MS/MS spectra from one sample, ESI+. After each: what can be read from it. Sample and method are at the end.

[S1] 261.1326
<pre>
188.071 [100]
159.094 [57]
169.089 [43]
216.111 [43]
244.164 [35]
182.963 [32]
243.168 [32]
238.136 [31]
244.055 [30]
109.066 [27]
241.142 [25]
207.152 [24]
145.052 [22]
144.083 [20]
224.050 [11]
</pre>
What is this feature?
Losses from the precursor: CH3NO to 216.111. By mass alone: 109.066 C7H9O+. Observed at 1.9 min.

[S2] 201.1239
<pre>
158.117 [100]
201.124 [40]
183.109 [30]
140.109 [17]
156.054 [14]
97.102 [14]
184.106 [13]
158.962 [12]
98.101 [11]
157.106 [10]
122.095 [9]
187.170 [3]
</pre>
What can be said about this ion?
Ion C9H17N2O3+, likely [M+H]+ of C9H16N2O3; structure open. A better scan would help confirm this. (p = 0.82). Observed at 2.1 min.

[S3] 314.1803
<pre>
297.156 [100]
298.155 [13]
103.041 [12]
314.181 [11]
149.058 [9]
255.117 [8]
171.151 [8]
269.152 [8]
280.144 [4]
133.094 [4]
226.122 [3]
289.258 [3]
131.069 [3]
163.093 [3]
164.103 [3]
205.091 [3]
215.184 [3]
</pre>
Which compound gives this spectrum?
Ion C12H28NO8+, likely [M+NH4]+ of C12H24O8; structure open. A better scan would help confirm this. (p = 0.90). Observed at 2.1 min.

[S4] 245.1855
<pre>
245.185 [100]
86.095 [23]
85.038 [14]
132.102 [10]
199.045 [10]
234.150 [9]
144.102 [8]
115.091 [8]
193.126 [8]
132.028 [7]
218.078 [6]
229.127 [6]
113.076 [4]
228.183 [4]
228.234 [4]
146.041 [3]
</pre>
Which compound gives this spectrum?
Best ion formula, uncertain: C12H25N2O3+. Observed at 2.0 min.

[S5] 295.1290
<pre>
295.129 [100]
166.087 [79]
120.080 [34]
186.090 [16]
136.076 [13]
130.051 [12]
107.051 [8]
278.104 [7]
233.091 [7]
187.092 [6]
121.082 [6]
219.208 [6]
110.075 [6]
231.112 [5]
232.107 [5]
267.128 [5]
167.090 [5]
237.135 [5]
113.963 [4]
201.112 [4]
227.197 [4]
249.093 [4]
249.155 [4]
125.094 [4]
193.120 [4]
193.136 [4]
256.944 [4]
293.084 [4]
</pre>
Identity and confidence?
Losses from the precursor: C5H7NO3 to 166.087. [M+H]+ of C14H18N2O5; best candidate, uncertain: Glutamylphenylalanine, NC(CCC(=O)NC(Cc1ccccc1)C(=O)O)C(=O)O. (p = 0.61). Observed at 1.9 min.
Possible structures for C14H18N2O5 [M+H]+ (probability): Glutamylphenylalanine, NC(CCC(=O)NC(Cc1ccccc1)C(=O)O)C(=O)O (0.61) | not listed (0.39)

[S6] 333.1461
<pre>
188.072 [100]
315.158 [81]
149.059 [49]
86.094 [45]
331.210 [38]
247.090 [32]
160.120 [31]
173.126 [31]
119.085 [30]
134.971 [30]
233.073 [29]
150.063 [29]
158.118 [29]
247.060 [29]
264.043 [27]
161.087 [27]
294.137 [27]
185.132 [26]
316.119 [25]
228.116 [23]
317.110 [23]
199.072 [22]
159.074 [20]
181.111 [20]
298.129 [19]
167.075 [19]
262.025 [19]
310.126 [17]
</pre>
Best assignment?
Losses from the precursor: NH3 to 316.119. By mass alone: 119.085 C9H11+. Observed at 2.0 min.

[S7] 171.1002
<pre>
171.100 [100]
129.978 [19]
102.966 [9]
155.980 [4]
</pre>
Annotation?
Best ion formula, uncertain: C7H16NaO3+. A better scan would help confirm this. Observed at 2.0 min.

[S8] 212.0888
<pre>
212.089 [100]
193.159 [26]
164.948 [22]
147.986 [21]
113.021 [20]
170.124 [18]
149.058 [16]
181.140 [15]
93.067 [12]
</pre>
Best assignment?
Composition C8H15NNaO4+; not identified further. This ion alone may not settle the call. Observed at 1.8 min.

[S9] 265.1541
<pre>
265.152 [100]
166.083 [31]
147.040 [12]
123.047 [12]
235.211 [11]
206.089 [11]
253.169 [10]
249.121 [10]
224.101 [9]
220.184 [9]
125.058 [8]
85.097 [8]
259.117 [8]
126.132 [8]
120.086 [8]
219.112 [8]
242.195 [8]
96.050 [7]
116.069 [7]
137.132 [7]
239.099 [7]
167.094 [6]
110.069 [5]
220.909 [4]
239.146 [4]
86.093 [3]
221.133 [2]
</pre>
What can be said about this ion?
Losses from the precursor: C2H6O to 219.112. Best ion formula, uncertain: C14H21N2O3+. A better scan would help confirm this. Observed at 2.2 min.

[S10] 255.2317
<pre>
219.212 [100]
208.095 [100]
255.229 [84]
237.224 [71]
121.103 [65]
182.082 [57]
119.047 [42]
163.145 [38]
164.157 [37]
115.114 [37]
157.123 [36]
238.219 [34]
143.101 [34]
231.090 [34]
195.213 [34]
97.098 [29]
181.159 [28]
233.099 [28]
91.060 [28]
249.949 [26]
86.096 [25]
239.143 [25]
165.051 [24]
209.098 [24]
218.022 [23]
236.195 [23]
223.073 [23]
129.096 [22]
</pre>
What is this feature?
By mass alone: 157.123 C9H17O2+. Observed at 2.0 min.

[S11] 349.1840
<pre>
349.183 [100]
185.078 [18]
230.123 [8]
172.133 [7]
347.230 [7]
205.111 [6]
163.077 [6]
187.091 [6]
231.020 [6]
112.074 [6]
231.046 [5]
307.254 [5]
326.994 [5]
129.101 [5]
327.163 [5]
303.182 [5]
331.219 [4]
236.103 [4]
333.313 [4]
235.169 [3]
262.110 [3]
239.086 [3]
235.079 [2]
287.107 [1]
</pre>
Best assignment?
Best ion formula, uncertain: C18H23F2N4O+. A better scan would help confirm this. Observed at 1.9 min.

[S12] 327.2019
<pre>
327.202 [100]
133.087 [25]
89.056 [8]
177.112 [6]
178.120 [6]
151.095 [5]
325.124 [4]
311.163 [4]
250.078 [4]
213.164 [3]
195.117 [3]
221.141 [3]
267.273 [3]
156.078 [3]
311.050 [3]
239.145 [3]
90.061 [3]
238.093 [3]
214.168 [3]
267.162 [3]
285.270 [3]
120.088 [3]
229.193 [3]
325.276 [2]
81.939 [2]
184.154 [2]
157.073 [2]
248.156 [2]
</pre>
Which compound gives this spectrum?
[M+H]+ of C14H30O8; best candidate, uncertain: heptaethylene glycol, OCCOCCOCCOCCOCCOCCOCCO. Observed at 2.2 min.

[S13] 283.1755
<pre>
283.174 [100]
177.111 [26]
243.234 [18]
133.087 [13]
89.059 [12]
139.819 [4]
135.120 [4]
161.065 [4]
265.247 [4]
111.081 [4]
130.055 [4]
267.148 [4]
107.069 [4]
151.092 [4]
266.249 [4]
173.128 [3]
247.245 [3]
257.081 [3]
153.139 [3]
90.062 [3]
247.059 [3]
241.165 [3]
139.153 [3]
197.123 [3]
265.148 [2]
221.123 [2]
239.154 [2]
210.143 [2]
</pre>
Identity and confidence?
Losses from the precursor: C2H2O to 241.165. [M+H]+ of C12H26O7; best candidate, uncertain: Hexaethylene glycol, OCCOCCOCCOCCOCCOCCO. Observed at 2.1 min.

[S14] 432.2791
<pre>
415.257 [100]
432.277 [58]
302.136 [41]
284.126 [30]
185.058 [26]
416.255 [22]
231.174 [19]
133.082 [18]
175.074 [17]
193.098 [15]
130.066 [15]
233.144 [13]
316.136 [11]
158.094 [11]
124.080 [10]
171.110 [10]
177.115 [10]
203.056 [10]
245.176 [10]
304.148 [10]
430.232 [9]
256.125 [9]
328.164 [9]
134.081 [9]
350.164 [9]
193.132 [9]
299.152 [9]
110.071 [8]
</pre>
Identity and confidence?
Composition C18H42NO10+; not identified further. A better scan would help confirm this. Observed at 2.2 min.

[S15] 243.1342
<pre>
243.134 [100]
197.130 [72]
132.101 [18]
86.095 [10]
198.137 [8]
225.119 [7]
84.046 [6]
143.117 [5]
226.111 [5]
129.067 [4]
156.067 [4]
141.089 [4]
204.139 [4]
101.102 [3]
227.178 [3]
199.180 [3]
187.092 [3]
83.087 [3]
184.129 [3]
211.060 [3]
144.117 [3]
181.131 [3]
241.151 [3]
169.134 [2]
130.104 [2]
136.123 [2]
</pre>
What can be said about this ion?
Losses from the precursor: CH2O2 to 197.130. [M+H]+ of C11H18N2O4; a weak lead is Pyroglutamylleucine, CC(C)CC(NC(=O)C1CCC(=O)N1)C(=O)O or something close to it. (p = 0.51). Observed at 2.3 min.
Possible structures for C11H18N2O4 [M+H]+ (probability): Pyroglutamylleucine, CC(C)CC(NC(=O)C1CCC(=O)N1)C(=O)O (0.43) | PyroglutamylIsoleucine, CCC(C)C(NC(=O)C1CCC(=O)N1)C(=O)O (0.09) | not listed (0.48)

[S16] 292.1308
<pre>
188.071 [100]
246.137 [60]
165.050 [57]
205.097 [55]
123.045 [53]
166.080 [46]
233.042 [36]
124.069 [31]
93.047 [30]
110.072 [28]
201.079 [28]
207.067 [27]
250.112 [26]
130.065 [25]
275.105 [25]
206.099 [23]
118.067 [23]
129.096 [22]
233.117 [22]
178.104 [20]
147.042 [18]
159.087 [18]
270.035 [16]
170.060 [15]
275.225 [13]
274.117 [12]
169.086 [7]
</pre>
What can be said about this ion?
Losses from the precursor: NH3 to 275.105. Best ion formula, uncertain: C14H18N3O4+. A better scan would help confirm this. Observed at 1.9 min.

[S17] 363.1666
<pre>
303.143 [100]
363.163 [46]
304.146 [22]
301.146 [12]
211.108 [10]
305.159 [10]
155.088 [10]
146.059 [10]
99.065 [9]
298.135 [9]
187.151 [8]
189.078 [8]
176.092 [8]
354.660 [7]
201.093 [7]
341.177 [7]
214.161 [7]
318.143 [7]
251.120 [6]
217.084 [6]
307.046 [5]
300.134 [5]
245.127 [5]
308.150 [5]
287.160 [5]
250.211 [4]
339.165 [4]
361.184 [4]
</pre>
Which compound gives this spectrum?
Best ion formula, uncertain: C22H23N2O3+. A better scan would help confirm this. Some main peaks are unassigned, so the spectrum may be mixed. Observed at 1.9 min.

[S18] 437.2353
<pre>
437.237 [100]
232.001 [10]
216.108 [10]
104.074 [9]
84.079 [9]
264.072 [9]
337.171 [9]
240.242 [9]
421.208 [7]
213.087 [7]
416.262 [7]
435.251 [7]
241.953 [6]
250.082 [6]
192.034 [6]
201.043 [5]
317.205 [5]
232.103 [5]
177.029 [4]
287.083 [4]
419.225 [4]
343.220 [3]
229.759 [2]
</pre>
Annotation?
Losses from the precursor: H2O to 419.225. Composition C18H38NaO10+; not identified further. This ion alone may not settle the call. Observed at 2.1 min.

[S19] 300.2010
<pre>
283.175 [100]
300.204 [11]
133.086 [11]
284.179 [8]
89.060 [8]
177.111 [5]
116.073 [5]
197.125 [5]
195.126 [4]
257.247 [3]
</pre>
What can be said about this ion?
Losses from the precursor: NH3 to 283.175. Best ion formula, uncertain: C12H30NO7+. This ion alone may not settle the call. (p = 0.81). Observed at 2.1 min.

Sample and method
Organism: Homo sapiens
MS platform: maXis
Study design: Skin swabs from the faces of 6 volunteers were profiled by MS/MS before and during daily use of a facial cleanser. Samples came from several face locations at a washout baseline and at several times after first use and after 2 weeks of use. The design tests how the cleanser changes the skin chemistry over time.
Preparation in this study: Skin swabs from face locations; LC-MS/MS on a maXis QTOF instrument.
Material: facial skin swab
Time: day 14, 0 hours after use
Treatment: Colgate facial cleanser
Data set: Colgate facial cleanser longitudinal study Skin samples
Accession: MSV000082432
